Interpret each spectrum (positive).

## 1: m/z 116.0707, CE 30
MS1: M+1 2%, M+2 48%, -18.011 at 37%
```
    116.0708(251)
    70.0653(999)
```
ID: C5H10NO2+; most likely C5H9NO2 as [M+H]+. No structure assigned. Likely class: Carboxylic acids and derivatives. A better scan would help confirm this. Confidence 0.73. Retention time: 486 s.
Assigned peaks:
  70.0653 = C4H8N+
  116.0708 = precursor
Candidates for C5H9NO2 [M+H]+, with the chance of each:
  0.32 Proline, O=C(O)C1CCCN1
  0.03 Allylglycine, C=CCC(N)C(=O)O
  0.65 none of these

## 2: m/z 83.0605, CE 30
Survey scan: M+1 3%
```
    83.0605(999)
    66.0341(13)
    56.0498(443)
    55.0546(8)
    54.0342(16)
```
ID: [M+H]+ of C4H6N2; a weak lead is Fomepizole, Cc1cn[nH]c1 or something close to it. Likely class: Azoles. Confidence 0.50. Retention time: 487 s.
Assigned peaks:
  56.0498 = C3H6N+
  83.0605 = precursor
Candidates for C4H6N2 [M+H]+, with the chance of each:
  0.40 Fomepizole, Cc1cn[nH]c1
  0.05 4-methylimidazole, Cc1cnc[nH]1
  0.55 none of these

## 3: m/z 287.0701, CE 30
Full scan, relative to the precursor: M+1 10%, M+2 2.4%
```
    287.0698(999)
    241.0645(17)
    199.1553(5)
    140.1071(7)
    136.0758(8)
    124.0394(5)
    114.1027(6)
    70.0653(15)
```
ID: The ion is C11H15N2O5S+. A better scan would help confirm this. Confidence 0.97. Retention time: 487 s.
Assigned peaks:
  70.0653 = C4H8N+
  124.0394 = C6H6NO2+
  136.0758 = C8H10NO+
  140.1071 = C8H14NO+
  241.0645 = C10H13N2O3S+
  287.0698 = precursor

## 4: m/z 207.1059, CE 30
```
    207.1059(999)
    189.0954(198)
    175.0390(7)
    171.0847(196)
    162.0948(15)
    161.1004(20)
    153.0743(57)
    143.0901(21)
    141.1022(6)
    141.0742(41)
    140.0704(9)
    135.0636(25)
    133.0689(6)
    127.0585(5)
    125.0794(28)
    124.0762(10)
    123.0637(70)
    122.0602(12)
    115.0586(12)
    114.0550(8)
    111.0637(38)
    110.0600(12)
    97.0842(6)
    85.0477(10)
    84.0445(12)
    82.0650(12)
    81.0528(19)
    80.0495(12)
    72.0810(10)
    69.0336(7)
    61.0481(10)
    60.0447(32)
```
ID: The ion is C8H16NO5+. What was isolated is the M+1 isotope of that ion. Retention time: 489 s.

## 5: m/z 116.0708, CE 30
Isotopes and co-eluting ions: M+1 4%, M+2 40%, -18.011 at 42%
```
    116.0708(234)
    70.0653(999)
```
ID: Likely Proline, O=C(O)C1CCCN1 (C5H9NO2, [M+H]+). A better scan would help confirm this. Confidence 0.84. Retention time: 489 s.
Assigned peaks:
  70.0653 = C4H8N+ pyrrolinium (proline/pyrrolidine immonium)
  116.0708 = precursor
Candidates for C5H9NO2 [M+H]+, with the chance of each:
  0.84 Proline, O=C(O)C1CCCN1
  0.16 none of these

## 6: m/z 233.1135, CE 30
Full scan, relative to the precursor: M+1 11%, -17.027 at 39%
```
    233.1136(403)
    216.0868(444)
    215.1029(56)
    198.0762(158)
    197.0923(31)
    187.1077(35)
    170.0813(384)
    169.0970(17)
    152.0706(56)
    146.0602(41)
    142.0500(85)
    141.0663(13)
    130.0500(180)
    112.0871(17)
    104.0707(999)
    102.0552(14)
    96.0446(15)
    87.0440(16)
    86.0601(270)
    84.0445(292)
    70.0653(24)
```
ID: Tentatively CC(CNC(=O)CCC(N)C(=O)O)C(=O)O (C9H16N2O5, [M+H]+). Likely class: Carboxylic acids and derivatives. Confidence 0.55. Retention time: 491 s.
Assigned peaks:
  84.0445 = C4H6NO+
  86.0601 = C4H8NO+
  104.0707 = C4H10NO2+
  130.0500 = C5H8NO3+
  142.0500 = C6H8NO3+
  152.0706 = C8H10NO2+
  170.0813 = C8H12NO3+
  198.0762 = C9H12NO4+
  215.1029 = C9H15N2O4+
  216.0868 = C9H14NO5+
  233.1136 = precursor
Candidates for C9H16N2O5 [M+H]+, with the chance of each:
  0.55 CC(CNC(=O)CCC(N)C(=O)O)C(=O)O
  0.14 gamma-Glutamyl-GABA, NC(CCC(=O)NCCCC(=O)O)C(=O)O
  0.31 none of these

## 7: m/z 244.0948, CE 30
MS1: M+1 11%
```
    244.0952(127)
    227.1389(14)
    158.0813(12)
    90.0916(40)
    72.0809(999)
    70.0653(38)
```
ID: Tentatively CN(C)CCOP(=O)(O)OCC(O)CO (C7H18NO6P, [M+H]+). Likely class: Organic phosphoric acids and derivatives. Confidence 0.53. Retention time: 491 s.
Assigned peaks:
  72.0809 = C4H10N+
  90.0916 = C4H12NO+
  244.0952 = precursor
Candidates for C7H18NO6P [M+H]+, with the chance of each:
  0.53 CN(C)CCOP(=O)(O)OCC(O)CO
  0.47 none of these

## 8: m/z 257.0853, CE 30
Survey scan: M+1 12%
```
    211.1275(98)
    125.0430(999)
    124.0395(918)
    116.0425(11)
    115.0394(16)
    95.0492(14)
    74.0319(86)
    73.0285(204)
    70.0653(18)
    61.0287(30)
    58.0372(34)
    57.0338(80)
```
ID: The ion is C11H14NO6+. Likely class: Organooxygen compounds. What was isolated is the M+1 isotope of that ion. Confidence 0.98. Retention time: 493 s.

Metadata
Species: Arabidopsis thaliana
Acquired on: Thermo Q Exactive HF hybrid Orbitrap
Sample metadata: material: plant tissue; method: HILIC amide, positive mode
Project: Arabidopsis Nit1 knockout metabolomics
